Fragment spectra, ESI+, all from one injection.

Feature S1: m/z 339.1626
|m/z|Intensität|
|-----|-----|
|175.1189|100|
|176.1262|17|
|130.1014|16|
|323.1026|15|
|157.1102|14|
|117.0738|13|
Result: Tentative composition C15H23N4O5+. Estimated probability 0.58. RT 0.8 min.
Structure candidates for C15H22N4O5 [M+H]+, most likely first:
N=C(N)NCCCC(NC(Cc1ccc(O)cc1)C(=O)O)C(=O)O: 0.30
something else: 0.70

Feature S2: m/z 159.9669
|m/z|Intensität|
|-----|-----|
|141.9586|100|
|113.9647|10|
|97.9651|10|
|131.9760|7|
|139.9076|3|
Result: Assigned ions: 141.9586 C4NO3S+, 131.9760 C3H2NO3S+, 113.9647 C3NO2S+. Tentative composition C4H2NO4S+. Estimated probability 0.82. RT 1.8 min.

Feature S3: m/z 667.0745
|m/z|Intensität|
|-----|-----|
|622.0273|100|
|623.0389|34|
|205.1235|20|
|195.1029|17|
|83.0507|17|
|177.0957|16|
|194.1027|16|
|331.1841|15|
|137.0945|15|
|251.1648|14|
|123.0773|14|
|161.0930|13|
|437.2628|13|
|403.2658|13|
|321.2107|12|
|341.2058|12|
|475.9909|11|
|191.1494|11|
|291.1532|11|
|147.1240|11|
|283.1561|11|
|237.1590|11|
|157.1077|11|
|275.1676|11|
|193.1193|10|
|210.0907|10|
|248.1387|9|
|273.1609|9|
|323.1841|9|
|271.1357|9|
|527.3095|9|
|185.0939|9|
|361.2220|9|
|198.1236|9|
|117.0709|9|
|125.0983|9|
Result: Small ions: 147.1240 C5H15N4O+, 83.0507 C5H7O+. RT 2.4 min.

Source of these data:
Organism: Homo sapiens
MS platform: maXis
Preparation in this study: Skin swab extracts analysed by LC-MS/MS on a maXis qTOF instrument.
Material: skin swab extract
Study: skin swabs
